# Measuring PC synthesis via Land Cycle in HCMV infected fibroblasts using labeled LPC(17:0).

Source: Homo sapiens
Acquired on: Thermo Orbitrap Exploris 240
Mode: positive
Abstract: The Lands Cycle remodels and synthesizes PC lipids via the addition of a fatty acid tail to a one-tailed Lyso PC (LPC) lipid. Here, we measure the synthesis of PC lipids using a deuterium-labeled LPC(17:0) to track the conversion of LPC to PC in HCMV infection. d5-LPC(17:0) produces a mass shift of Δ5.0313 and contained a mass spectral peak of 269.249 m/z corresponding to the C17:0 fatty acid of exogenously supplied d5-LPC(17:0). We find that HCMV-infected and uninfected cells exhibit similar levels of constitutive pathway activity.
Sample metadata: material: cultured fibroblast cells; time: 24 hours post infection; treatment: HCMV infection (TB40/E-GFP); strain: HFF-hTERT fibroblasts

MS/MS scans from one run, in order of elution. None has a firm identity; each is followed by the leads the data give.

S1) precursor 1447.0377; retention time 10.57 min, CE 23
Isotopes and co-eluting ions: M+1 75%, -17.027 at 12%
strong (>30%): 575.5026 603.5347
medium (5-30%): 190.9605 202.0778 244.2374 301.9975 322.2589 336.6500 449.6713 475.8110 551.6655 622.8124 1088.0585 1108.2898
Ion formula probably C79H150NO17P2+. Much of the strong signal is not assigned to this ion.

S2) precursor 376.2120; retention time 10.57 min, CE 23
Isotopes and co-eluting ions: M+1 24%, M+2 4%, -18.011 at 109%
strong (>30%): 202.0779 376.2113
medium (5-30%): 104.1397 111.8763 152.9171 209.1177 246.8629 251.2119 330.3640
Ion formula probably C21H30NO5+. (p = 0.66).
Annotated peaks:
  m/z 209.1177 C12H17O3+
  m/z 376.2113 C21H30NO5+ precursor

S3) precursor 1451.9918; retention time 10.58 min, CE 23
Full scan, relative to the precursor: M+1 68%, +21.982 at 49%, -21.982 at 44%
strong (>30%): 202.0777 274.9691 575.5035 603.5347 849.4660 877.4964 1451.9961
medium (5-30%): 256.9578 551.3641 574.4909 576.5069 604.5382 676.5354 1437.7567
Ion formula probably C79H146NaO17P2+. Much of the strong signal is not assigned to this ion.

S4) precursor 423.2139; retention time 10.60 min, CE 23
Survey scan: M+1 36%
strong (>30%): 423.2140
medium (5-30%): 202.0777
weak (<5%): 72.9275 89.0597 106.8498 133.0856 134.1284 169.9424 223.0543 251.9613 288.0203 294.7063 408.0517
Candidate ion formulas, none certain: C24H32NaO5+ (score 0.18, explains 40%).

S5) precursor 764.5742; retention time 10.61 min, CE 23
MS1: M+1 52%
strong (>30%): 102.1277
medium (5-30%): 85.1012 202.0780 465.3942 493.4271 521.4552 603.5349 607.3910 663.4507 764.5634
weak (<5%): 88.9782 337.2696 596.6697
No annotation.

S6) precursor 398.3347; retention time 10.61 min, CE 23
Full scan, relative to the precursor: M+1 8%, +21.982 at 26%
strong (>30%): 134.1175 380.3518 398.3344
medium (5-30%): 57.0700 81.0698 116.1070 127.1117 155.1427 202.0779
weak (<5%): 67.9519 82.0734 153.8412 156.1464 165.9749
The ion is C24H45O4+. The selected precursor is its M+1 isotope peak.

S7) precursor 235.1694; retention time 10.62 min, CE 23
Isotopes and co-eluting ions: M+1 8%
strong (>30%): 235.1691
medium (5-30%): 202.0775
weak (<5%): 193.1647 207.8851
Ion formula probably C15H23O2+. This scan alone may not settle the call.

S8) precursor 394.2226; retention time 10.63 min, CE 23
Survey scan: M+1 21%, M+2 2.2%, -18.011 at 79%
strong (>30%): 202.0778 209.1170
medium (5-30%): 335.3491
Ion formula probably C21H32NO6+. Another ion of the same compound would help confirm this. (p = 0.72).
Annotated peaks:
  m/z 209.1170 C12H17O3+

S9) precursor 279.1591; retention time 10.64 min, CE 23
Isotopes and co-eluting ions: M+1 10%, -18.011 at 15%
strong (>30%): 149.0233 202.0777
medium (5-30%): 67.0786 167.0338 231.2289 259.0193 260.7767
Likely formula C16H22O4 ([M+H]+, ion C16H23O4+). Likely class: Benzene and substituted derivatives. (p = 0.74).
Structure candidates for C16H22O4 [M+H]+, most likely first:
  Diisobutyl phthalate, CC(C)COC(=O)c1ccccc1C(=O)OCC(C)C: 0.30
  Octyl hydrogen phthalate, CCCCCCCCOC(=O)c1ccccc1C(=O)O: 0.04
  Dibutyl phthalate, CCCCOC(=O)c1ccccc1C(=O)OCCCC: 0.04
  MEHP, CCCCC(CC)COC(=O)c1ccccc1C(=O)O: 0.03
  something else: 0.59
Annotated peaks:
  m/z 149.0233 C8H5O3+
  m/z 167.0338 C8H7O4+

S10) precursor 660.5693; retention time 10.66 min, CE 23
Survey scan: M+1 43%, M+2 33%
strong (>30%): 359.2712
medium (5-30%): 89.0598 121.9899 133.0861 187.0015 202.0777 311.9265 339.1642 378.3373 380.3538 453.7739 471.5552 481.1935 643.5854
Candidate ion formulas, none certain: C38H79NO5P+ (score 0.31, explains 42%).

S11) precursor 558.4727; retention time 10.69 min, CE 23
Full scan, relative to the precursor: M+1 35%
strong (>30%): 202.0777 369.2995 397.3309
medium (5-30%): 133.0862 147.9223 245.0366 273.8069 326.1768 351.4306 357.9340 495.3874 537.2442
Likely formula C32H60O6 ([M+NH4]+, ion C32H64NO6+). (p = 0.95).
Structure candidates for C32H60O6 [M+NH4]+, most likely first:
  2,2-bis(octanoyloxymethyl)butyl decanoate, CCCCCCCCCC(=O)OCC(CC)(COC(=O)CCCCCCC)COC(=O)CCCCCCC: 0.08
  something else: 0.92
Annotated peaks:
  m/z 369.2995 C22H41O4+
  m/z 397.3309 C24H45O4+

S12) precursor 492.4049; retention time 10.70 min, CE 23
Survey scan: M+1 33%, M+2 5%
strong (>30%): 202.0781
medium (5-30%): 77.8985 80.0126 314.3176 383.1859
Ion formula probably C30H54NO4+.

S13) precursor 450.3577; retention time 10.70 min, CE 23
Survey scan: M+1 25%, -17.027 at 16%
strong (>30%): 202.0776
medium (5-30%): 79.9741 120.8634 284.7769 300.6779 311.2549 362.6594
Ion formula probably C27H48NO4+. Much of the strong signal is not assigned to this ion.

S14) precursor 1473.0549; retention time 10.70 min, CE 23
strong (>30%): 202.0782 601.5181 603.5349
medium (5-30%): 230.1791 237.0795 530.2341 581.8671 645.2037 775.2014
Ion formula probably C81H152NO17P2+. Much of the strong signal is not assigned to this ion.

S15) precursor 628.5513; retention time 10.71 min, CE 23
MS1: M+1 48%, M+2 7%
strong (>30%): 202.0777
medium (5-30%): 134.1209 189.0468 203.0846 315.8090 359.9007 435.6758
Ion formula probably C37H74NO6+.

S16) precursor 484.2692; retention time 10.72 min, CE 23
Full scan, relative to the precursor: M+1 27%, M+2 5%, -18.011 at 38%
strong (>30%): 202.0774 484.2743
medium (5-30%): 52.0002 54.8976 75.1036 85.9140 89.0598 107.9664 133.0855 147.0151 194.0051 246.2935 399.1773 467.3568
Not annotated.

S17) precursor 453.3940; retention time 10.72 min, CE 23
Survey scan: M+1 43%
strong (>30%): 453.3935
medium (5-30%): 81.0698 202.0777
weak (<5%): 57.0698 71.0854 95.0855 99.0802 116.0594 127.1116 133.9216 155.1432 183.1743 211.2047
Ion formula probably C28H53O4+. May be an in-source fragment. (p = 0.68).
Annotated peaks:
  m/z 57.0698 C4H9+
  m/z 71.0854 C5H11+
  m/z 81.0698 C6H9+
  m/z 95.0855 C7H11+
  m/z 99.0802 C6H11O+
  m/z 127.1116 C8H15O+
  m/z 155.1432 C10H19O+
  m/z 183.1743 C12H23O+
  m/z 211.2047 C14H27O+
  m/z 453.3935 C28H53O4+ precursor

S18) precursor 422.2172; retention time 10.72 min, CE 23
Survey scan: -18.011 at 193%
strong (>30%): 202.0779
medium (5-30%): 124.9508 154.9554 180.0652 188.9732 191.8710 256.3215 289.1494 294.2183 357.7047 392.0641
Ion formula probably C22H32NO7+. (p = 0.68).
Structure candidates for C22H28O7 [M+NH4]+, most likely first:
  Ursiniolide A, C=C1C(=O)OC2C=C(C)C(OC(C)=O)CC=C(C)CC(OC(=O)C3(C)OC3C)C12: 0.18
  something else: 0.82
Annotated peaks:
  m/z 180.0652 C9H10NO3+
  m/z 294.2183 C18H30O3+•

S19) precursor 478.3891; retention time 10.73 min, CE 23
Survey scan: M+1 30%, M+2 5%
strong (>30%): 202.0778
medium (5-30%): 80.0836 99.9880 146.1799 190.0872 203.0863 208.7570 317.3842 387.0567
Ion formula probably C29H52NO4+.

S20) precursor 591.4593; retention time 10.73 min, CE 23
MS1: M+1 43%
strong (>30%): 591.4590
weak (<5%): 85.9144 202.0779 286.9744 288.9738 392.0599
The ion is C34H64NaO6+. Another ion of the same compound would help confirm this.

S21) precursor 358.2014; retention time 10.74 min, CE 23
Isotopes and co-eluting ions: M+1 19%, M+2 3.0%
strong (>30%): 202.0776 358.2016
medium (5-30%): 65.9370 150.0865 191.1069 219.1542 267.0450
Ion formula probably C21H28NO4+. This scan alone may not settle the call.

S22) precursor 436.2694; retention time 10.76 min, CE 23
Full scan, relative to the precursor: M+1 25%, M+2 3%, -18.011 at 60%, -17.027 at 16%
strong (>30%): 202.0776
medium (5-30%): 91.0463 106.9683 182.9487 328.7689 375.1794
Ion formula probably C24H38NO6+. This scan alone may not settle the call.

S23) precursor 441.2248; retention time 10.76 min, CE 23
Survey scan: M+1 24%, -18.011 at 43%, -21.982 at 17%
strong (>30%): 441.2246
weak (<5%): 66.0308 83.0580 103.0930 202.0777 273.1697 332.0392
Ion formula probably C24H34NaO6+. Another ion of the same compound would help confirm this. (p = 0.71).
Annotated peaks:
  m/z 273.1697 C14H25O5+
  m/z 441.2246 C24H34NaO6+ precursor

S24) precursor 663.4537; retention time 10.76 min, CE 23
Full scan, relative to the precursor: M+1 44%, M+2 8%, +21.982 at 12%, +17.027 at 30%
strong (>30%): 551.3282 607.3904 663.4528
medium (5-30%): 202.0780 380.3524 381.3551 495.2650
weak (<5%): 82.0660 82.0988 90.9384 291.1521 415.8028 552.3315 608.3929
Likely Tris(2,4-di-tert-butylphenyl)phosphate, CC(C)(C)c1ccc(OP(=O)(Oc2ccc(C(C)(C)C)cc2C(C)(C)C)Oc2ccc(C(C)(C)C)cc2C(C)(C)C)c(C(C)(C)C)c1 (C42H63O4P, [M+H]+). Likely class: Organic phosphoric acids and derivatives. (p = 0.78).
Structure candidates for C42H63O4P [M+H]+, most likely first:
  Tris(2,4-di-tert-butylphenyl)phosphate, CC(C)(C)c1ccc(OP(=O)(Oc2ccc(C(C)(C)C)cc2C(C)(C)C)Oc2ccc(C(C)(C)C)cc2C(C)(C)C)c(C(C)(C)C)c1: 0.78
  something else: 0.22
Annotated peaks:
  m/z 495.2650 C30H40O4P+
  m/z 551.3282 C34H48O4P+
  m/z 607.3904 C38H56O4P+ (C4H8 lost)
  m/z 663.4528 C42H64O4P+ precursor

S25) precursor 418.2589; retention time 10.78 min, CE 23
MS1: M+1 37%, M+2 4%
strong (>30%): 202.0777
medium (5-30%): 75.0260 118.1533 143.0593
Ion formula probably C24H36NO5+. (p = 0.60)

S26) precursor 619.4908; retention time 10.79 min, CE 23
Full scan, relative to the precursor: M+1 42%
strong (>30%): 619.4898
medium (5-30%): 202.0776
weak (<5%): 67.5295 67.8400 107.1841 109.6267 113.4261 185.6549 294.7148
The ion is C36H68NaO6+. Another ion of the same compound would help confirm this.

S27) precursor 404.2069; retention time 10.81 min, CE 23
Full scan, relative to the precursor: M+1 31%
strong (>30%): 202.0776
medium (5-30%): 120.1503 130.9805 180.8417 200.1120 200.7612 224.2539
Ion formula probably C22H30NO6+. This scan alone may not settle the call. Much of the strong signal is not assigned to this ion.

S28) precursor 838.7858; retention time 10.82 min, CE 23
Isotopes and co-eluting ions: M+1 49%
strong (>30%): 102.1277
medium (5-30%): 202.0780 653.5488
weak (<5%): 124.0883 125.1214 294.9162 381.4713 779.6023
Ion formula probably C52H104NO6+. (p = 0.88)

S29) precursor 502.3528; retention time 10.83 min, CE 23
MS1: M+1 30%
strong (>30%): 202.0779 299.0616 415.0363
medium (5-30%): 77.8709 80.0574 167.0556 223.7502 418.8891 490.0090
Likely siloxane background ion. This scan alone may not settle the call. (p = 0.93)
